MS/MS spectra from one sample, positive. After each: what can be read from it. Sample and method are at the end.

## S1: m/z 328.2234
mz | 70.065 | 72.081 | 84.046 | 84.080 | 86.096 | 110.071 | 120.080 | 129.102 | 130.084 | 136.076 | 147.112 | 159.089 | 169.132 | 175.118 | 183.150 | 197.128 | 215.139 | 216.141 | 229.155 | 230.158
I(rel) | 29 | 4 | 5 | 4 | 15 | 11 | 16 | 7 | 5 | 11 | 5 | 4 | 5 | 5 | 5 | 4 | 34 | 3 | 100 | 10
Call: [M+H]+ of C16H29N3O4; a weak lead is CCC(C)C(NC(=O)C1CCCN1C(=O)C(N)C(C)C)C(=O)O or something close to it. RT = 158 s.
Annotated peaks: 70.065 C4H8N+; 86.096 C5H12N+; 110.071 C5H8N3+; 136.076 C8H10NO+ loss of C8H20N2O3; 147.112 C6H15N2O2+ loss of C10H15NO2; 215.139 C10H19N2O3+ loss of C6H11NO; 229.155 C11H21N2O3+ loss of C5H9NO
Possible structures for C16H29N3O4 [M+H]+ (probability): CCC(C)C(NC(=O)C1CCCN1C(=O)C(N)C(C)C)C(=O)O (32%); Diprotin B, CC(C)CC(NC(=O)C1CCCN1C(=O)C(N)C(C)C)C(=O)O (21%); Ile-Pro-Val, CCC(C)C(N)C(=O)N1CCCC1C(=O)NC(C(=O)O)C(C)C (4%); something else (43%)

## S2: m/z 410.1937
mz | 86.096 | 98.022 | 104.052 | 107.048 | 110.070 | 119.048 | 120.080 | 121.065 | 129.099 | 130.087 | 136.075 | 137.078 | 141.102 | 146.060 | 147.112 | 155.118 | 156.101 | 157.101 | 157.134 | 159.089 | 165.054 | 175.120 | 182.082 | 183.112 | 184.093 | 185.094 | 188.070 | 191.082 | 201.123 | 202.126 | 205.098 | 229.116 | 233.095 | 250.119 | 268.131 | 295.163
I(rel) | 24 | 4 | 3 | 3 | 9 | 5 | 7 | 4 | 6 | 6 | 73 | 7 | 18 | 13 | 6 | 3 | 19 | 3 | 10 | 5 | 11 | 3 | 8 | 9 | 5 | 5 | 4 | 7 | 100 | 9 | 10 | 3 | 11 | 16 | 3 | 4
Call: C19H28N3O7+; most likely C19H27N3O7 as [M+H]+. No structure assigned. Class: Polypeptides. RT = 159 s.
Annotated peaks: 86.096 C5H12N+; 119.048 C8H7O+; 121.065 C8H9O+; 130.087 C6H12NO2+; 136.075 C8H10NO+; 141.102 C7H13N2O+; 146.060 C9H8NO+; 147.112 C6H15N2O2+; 156.101 C8H14NO2+; 157.134 C8H17N2O+; 165.054 C9H9O3+; 183.112 C9H15N2O2+; 184.093 C4H14N3O5+; 191.082 C10H11N2O2+; 201.123 C9H17N2O3+; 250.119 C14H18O4+•
Possible structures for C19H27N3O7 [M+H]+ (probability): Asp-Leu-Tyr, CC(C)CC(NC(=O)C(N)CC(=O)O)C(=O)NC(Cc1ccc(O)cc1)C(=O)O (30%); Asp-Ile-Tyr, CCC(C)C(NC(=O)C(N)CC(=O)O)C(=O)NC(Cc1ccc(O)cc1)C(=O)O (7%); something else (63%)

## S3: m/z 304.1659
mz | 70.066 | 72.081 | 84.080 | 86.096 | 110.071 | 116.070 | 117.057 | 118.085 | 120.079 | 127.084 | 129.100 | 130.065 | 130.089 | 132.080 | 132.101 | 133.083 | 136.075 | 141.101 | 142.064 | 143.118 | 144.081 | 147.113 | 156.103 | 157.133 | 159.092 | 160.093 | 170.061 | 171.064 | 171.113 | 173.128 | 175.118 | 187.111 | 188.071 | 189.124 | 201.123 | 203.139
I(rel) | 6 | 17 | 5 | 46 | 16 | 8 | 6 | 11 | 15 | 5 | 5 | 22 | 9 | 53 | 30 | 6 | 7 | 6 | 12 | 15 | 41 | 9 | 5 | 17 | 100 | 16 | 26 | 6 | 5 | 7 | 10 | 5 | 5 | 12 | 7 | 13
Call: Likely tryptophylvaline, CC(C)C(NC(=O)C(N)Cc1c[nH]c2ccccc12)C(=O)O or a close isomer (C16H21N3O3, [M+H]+). Class: Carboxylic acids and derivatives. RT = 159 s.
Annotated peaks: 70.066 C4H8N+; 72.081 C4H10N+; 84.080 C5H10N+; 86.096 C5H12N+; 110.071 C5H8N3+ loss of C11H14O3; 116.070 C5H10NO2+ loss of C11H12N2O; 118.085 C5H12NO2+ loss of C11H10N2O; 130.065 C9H8N+ loss of C7H14N2O3; 132.080 C9H10N+ loss of C7H12N2O3; 132.101 C6H14NO2+ loss of C10H8N2O; 136.075 C8H10NO+ loss of C8H12N2O2; 142.064 C10H8N+ loss of C6H14N2O3; 143.118 C7H15N2O+ loss of C9H7NO2; 144.081 C10H10N+ loss of C6H12N2O3; 147.113 C6H15N2O2+ loss of C10H7NO; 157.133 C8H17N2O+ loss of C8H5NO2; 159.092 C10H11N2+ loss of C6H11NO3; 171.113 C8H15N2O2+ loss of C8H7NO; 173.128 C8H17N2O2+ loss of C8H5NO; 187.111 C13H15O+ loss of C3H7N3O2; 189.124 C8H17N2O3+ loss of C8H5N; 201.123 C9H17N2O3+ loss of C7H5N
Possible structures for C16H21N3O3 [M+H]+ (probability): tryptophylvaline, CC(C)C(NC(=O)C(N)Cc1c[nH]c2ccccc12)C(=O)O (71%); something else (29%)

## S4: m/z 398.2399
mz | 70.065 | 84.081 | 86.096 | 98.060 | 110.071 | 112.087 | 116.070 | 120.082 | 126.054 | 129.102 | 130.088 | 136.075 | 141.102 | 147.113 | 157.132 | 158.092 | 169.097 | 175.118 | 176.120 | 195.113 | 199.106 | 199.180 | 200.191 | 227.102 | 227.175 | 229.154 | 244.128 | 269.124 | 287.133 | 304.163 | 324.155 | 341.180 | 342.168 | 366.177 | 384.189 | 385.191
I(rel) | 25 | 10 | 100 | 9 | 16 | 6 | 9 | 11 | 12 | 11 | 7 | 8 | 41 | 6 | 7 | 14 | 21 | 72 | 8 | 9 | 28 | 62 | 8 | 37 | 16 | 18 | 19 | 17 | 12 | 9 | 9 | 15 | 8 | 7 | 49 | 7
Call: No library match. Ranked ion formulas (unconfirmed): C18H32N5O5+ (87% of fragment height). Small ions: 169.097 C8H13N2O2+, 158.092 C6H12N3O2+, 141.102 C7H13N2O+, 136.075 C8H10NO+, 126.054 C6H8NO2+, 116.070 C5H10NO2+, 110.071 C5H8N3+, 98.060 C5H8NO+, 86.096 C5H12N+, 84.081 C5H10N+, 70.065 C4H8N+. Possible markers: 110.071 (histidine immonium), 86.096 (leucine or isoleucine immonium), 70.065 (proline immonium). RT = 160 s

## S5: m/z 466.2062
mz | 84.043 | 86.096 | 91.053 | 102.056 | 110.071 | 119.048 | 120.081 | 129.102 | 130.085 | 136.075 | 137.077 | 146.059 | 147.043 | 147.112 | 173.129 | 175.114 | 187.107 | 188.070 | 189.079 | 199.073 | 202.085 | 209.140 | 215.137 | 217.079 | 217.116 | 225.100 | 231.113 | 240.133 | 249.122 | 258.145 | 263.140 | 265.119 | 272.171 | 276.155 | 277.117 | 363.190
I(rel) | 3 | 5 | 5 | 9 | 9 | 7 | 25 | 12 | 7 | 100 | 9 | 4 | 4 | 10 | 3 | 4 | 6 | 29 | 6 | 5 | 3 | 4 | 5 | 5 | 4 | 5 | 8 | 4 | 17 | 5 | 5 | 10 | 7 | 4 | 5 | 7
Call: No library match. No formula scored well. Small ions: 136.075 C8H10NO+, 110.071 C5H8N3+, 86.096 C5H12N+. Possible markers: 136.075 (tyrosine immonium). RT = 160 s

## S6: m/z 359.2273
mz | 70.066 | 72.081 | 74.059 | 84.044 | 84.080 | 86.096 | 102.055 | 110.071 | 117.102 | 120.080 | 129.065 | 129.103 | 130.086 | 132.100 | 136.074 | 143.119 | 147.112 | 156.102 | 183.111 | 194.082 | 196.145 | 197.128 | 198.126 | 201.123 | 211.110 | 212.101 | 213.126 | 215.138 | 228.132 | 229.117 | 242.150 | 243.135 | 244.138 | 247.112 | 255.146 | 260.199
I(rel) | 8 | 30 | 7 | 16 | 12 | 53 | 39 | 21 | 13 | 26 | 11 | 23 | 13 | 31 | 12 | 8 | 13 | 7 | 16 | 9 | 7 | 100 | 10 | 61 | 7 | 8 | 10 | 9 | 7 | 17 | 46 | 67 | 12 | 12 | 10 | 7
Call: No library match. No formula scored well. Small ions: 156.102 C8H14NO2+, 147.112 C6H15N2O2+, 130.086 C6H12NO2+, 117.102 C5H13N2O+, 110.071 C5H8N3+, 102.055 C4H8NO2+, 86.096 C5H12N+, 84.080 C5H10N+, 84.044 C4H6NO+, 72.081 C4H10N+. Possible markers: 110.071 (histidine immonium), 86.096 (leucine or isoleucine immonium), 84.044 (glutamate or glutamine fragment). RT = 160 s

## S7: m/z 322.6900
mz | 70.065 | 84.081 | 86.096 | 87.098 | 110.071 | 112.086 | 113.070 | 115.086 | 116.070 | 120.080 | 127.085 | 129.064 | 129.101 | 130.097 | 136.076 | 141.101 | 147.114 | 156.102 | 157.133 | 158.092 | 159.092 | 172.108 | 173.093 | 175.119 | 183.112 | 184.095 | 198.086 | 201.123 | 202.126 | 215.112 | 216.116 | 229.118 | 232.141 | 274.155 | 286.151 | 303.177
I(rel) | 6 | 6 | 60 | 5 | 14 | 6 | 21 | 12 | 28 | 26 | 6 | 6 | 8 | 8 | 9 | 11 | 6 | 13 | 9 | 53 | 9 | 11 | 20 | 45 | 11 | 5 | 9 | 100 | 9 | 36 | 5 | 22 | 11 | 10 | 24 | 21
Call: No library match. No formula scored well. Small ions: 116.070 C5H10NO2+, 113.070 C5H9N2O+, 112.086 C5H10N3+, 110.071 C5H8N3+, 86.096 C5H12N+, 84.081 C5H10N+, 70.065 C4H8N+. Possible markers: 86.096 (leucine or isoleucine immonium). RT = 162 s

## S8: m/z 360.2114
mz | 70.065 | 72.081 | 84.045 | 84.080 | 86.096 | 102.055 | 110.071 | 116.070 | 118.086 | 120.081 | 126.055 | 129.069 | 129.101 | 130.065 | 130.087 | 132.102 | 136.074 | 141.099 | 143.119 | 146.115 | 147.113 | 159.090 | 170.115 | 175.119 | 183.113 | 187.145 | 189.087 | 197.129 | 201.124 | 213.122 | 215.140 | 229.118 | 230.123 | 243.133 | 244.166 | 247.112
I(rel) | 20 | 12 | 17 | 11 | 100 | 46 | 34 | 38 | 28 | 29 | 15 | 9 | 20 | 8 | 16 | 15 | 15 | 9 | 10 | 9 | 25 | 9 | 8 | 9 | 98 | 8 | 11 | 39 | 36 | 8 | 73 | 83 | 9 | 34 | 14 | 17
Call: C16H30N3O6+; most likely C16H29N3O6 as [M+H]+. No structure assigned. RT = 163 s.
Annotated peaks: 70.065 C4H8N+; 72.081 C4H10N+; 84.045 C4H6NO+; 84.080 C5H10N+; 86.096 C5H12N+; 102.055 C4H8NO2+; 110.071 C5H8N3+; 116.070 C5H10NO2+; 118.086 C5H12NO2+; 126.055 C6H8NO2+; 130.065 C9H8N+; 130.087 C6H12NO2+; 132.102 C6H14NO2+; 147.113 C6H15N2O2+; 183.113 C9H15N2O2+ loss of C7H15NO4; 189.087 C7H13N2O4+ loss of C9H17NO2; 213.122 C10H17N2O3+ loss of C6H13NO3; 215.140 C13H17N3+•; 229.118 C10H17N2O4+ loss of C6H13NO2; 243.133 C11H19N2O4+ loss of C5H11NO2; 244.166 C11H22N3O3+ loss of C5H8O3

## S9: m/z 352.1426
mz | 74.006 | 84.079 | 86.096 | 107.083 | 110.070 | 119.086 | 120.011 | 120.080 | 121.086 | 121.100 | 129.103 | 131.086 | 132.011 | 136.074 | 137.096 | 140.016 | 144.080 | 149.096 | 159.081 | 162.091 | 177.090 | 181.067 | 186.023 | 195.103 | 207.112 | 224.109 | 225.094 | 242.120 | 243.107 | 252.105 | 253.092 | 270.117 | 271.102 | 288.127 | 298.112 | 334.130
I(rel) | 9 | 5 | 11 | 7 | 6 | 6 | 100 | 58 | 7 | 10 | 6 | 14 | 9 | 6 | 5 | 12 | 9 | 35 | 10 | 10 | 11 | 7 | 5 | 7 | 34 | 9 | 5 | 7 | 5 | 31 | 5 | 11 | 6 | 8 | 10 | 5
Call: C14H26NO7S+; most likely C14H25NO7S as [M+H]+. No structure assigned. RT = 163 s.
Annotated peaks: 74.006 C2H4NS+; 86.096 C5H12N+; 119.086 C9H11+; 120.011 C3H6NO2S+; 121.100 C9H13+; 131.086 C10H11+; 132.011 C4H6NO2S+; 137.096 C9H13O+; 140.016 C6H6NOS+; 144.080 C10H10N+; 149.096 C10H13O+; 162.091 C10H12NO+ loss of C4H14O6S; 177.090 C11H13O2+ loss of C3H13NO5S; 181.067 C10H13OS+ loss of C4H13NO6; 224.109 C12H18NOS+ loss of C2H8O6; 225.094 C12H17O2S+ loss of C2H9NO5; 242.120 C12H20NO2S+ loss of C2H6O5; 252.105 C13H18NO2S+ loss of CH8O5; 288.127 C13H22NO4S+ loss of CH2O2 + H2O; 334.130 C14H24NO6S+ loss of H2O

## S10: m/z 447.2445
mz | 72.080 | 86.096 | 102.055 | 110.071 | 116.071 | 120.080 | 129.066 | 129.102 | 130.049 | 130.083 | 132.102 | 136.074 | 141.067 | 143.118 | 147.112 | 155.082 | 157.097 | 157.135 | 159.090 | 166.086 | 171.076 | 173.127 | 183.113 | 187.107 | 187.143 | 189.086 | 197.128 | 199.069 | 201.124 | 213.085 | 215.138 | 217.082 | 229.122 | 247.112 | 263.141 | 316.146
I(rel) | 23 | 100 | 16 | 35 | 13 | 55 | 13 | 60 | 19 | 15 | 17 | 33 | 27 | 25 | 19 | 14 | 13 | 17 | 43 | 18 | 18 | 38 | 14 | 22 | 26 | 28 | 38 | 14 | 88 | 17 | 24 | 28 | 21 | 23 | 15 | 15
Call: C19H35N4O8+; most likely C19H34N4O8 as [M+H]+. No structure assigned. This scan alone may not settle the call. RT = 164 s.
Annotated peaks: 72.080 C4H10N+; 86.096 C5H12N+; 102.055 C4H8NO2+; 110.071 C5H8N3+; 116.071 C5H10NO2+; 129.066 C5H9N2O2+; 130.049 C5H8NO3+; 132.102 C6H14NO2+; 136.074 C6H8N4+•; 141.067 C6H9N2O2+; 143.118 C7H15N2O+; 147.112 C6H15N2O2+; 155.082 C7H11N2O2+; 157.097 C7H13N2O2+; 166.086 C9H12NO2+; 171.076 C7H11N2O3+; 173.127 C8H17N2O2+; 183.113 C9H15N2O2+; 187.107 C8H15N2O3+; 187.143 C9H19N2O2+; 189.086 C7H13N2O4+; 197.128 C10H17N2O2+; 201.124 C9H17N2O3+; 217.082 C8H13N2O5+; 229.122 C15H17O2+

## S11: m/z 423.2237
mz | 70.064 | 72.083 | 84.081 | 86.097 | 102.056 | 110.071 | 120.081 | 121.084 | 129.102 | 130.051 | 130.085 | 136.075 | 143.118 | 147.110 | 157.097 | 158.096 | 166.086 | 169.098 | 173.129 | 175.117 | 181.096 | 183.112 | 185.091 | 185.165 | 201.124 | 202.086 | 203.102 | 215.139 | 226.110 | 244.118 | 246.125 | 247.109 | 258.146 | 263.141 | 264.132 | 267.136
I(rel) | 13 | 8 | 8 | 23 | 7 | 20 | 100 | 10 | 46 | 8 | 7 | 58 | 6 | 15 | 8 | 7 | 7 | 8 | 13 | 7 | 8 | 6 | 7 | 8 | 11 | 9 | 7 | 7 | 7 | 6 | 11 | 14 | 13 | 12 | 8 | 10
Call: Ion formula probably C20H31N4O6+. RT = 164 s.
Annotated peaks: 70.064 C4H8N+; 84.081 C5H10N+; 86.097 C5H12N+; 102.056 C4H8NO2+; 110.071 C5H8N3+; 136.075 C8H10NO+; 143.118 C7H15N2O+; 157.097 C7H13N2O2+; 158.096 C11H12N+; 166.086 C9H12NO2+; 173.129 C8H17N2O2+; 181.096 C9H13N2O2+; 183.112 C9H15N2O2+; 185.091 C8H13N2O3+; 185.165 C10H21N2O+; 202.086 C12H12NO2+; 203.102 C8H15N2O4+; 215.139 C10H19N2O3+; 244.118 C11H18NO5+ loss of C9H13N3O; 246.125 C15H18O3+•; 263.141 C17H17N3+•

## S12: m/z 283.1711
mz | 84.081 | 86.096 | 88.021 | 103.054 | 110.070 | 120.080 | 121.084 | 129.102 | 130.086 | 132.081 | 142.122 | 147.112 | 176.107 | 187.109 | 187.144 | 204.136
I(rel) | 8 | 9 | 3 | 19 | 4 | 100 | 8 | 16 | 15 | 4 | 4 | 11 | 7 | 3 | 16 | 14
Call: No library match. No formula scored well. RT = 166 s

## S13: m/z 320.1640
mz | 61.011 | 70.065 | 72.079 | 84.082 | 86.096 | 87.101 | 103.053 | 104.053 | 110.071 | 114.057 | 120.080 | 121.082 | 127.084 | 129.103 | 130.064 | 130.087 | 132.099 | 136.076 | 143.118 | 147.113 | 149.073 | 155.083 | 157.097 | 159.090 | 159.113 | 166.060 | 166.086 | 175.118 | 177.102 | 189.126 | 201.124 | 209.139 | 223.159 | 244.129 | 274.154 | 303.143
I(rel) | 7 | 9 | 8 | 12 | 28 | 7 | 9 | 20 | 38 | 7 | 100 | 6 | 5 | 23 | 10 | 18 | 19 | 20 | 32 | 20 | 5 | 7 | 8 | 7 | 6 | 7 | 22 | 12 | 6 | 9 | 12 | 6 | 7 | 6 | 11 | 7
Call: C13H26N3O4S+; most likely C13H25N3O4S as [M+H]+. No structure assigned. This scan alone may not settle the call. RT = 167 s.
Annotated peaks: 61.011 C2H5S+; 70.065 C4H8N+; 86.096 C5H12N+; 103.053 C8H7+; 104.053 C4H10NS+; 110.071 C5H8N3+; 130.064 C9H8N+ loss of C4H18N2O4S; 130.087 C6H12NO2+ loss of C7H14N2O2S; 136.076 C8H10NO+ loss of C5H16N2O3S; 143.118 C7H15N2O+ loss of C6H11NO3S; 147.113 C6H15N2O2+ loss of C7H11NO2S; 149.073 C5H13N2OS+ loss of C8H13NO3; 157.097 C7H13N2O2+ loss of C6H13NO2S; 159.090 C10H11N2+ loss of C3H15NO4S; 159.113 C7H15N2O2+ loss of C6H11NO2S; 166.060 C7H8N3O2+ loss of C6H18O2S; 166.086 C9H12NO2+ loss of C4H14N2O2S; 177.102 C10H13N2O+ loss of C3H13NO3S; 201.124 C9H17N2O3+ loss of C4H9NOS; 244.129 C10H18N3O4+ loss of C3H8S

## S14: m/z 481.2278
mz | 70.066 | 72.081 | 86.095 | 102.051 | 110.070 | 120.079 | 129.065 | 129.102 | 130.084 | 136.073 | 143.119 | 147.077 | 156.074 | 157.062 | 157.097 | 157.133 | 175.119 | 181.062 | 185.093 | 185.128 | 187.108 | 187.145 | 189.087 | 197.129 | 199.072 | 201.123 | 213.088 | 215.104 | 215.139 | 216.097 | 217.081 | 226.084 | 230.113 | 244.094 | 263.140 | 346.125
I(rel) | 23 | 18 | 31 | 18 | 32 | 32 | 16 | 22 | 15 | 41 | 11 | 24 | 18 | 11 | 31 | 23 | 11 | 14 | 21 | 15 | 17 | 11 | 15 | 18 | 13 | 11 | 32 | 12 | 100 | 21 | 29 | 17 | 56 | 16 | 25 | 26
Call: Ion formula probably C22H33N4O8+. This scan alone may not settle the call. RT = 167 s.
Annotated peaks: 72.081 C4H10N+; 86.095 C5H12N+; 110.070 C5H8N3+; 129.065 C5H9N2O2+; 147.077 C5H11N2O3+; 157.097 C7H13N2O2+; 157.133 C8H17N2O+; 175.119 C6H15N4O2+; 181.062 C11H7N3+•; 185.128 C9H17N2O2+; 187.108 C8H15N2O3+; 189.087 C7H13N2O4+; 199.072 C8H11N2O4+; 201.123 C9H17N2O3+; 213.088 C12H11N3O+•; 215.104 C12H13N3O+•; 215.139 C10H19N2O3+; 216.097 C8H14N3O4+; 217.081 C8H13N2O5+; 230.113 C9H16N3O4+; 244.094 C11H16O6+•; 263.140 C17H17N3+•; 346.125 C16H18N4O5+•

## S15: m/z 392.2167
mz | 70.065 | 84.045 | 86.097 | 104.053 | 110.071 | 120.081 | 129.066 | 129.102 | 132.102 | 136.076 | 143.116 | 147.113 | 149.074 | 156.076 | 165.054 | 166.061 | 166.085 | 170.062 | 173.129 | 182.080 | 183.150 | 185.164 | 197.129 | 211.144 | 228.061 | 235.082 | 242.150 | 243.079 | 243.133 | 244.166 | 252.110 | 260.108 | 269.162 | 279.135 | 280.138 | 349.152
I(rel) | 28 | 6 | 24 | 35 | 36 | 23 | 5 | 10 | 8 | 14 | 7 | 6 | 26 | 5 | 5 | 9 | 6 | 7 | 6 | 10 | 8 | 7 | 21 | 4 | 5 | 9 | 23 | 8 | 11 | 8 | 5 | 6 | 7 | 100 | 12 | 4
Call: C20H30N3O5+; most likely C20H29N3O5 as [M+H]+. No structure assigned. RT = 169 s.
Annotated peaks: 70.065 C4H8N+; 84.045 C4H6NO+; 86.097 C5H12N+; 110.071 C5H8N3+; 129.066 C5H9N2O2+; 132.102 C6H14NO2+; 136.076 C8H10NO+; 147.113 C6H15N2O2+; 156.076 C6H10N3O2+; 165.054 C9H9O3+; 166.061 C7H8N3O2+; 166.085 C9H12NO2+; 182.080 C9H12NO3+; 183.150 C10H19N2O+; 185.164 C10H21N2O+; 197.129 C10H17N2O2+ loss of C10H13NO3; 211.144 C11H19N2O2+ loss of C9H11NO3; 228.061 C8H10N3O5+ loss of C12H20; 242.150 C11H20N3O3+ loss of C9H10O2; 243.133 C11H19N2O4+ loss of C9H11NO; 244.166 C11H22N3O3+ loss of C9H8O2
Possible structures for C20H29N3O5 [M+H]+ (probability): Ile-Pro-Tyr, CCC(C)C(N)C(=O)N1CCCC1C(=O)NC(Cc1ccc(O)cc1)C(=O)O (6%); Leu-Pro-Tyr, CC(C)CC(N)C(=O)N1CCCC1C(=O)NC(Cc1ccc(O)cc1)C(=O)O (6%); something else (88%)

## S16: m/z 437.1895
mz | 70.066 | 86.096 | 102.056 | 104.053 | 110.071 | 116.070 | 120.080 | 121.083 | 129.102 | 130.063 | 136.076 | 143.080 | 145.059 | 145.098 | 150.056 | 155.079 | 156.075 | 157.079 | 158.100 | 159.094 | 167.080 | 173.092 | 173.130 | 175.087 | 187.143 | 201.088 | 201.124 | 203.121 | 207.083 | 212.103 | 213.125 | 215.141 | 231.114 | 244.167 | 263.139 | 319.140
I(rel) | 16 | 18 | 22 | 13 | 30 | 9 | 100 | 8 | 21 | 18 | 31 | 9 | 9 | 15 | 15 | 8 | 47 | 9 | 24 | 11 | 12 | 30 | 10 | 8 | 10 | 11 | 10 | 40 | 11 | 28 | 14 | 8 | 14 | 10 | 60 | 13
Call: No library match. No formula scored well. Small ions: 173.092 C7H13N2O3+, 136.076 C8H10NO+, 110.071 C5H8N3+, 86.096 C5H12N+. Possible markers: 136.076 (tyrosine immonium), 110.071 (histidine immonium), 86.096 (leucine or isoleucine immonium). RT = 169 s

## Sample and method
Organism or sample type: Mus musculus
Instrument: impact
Study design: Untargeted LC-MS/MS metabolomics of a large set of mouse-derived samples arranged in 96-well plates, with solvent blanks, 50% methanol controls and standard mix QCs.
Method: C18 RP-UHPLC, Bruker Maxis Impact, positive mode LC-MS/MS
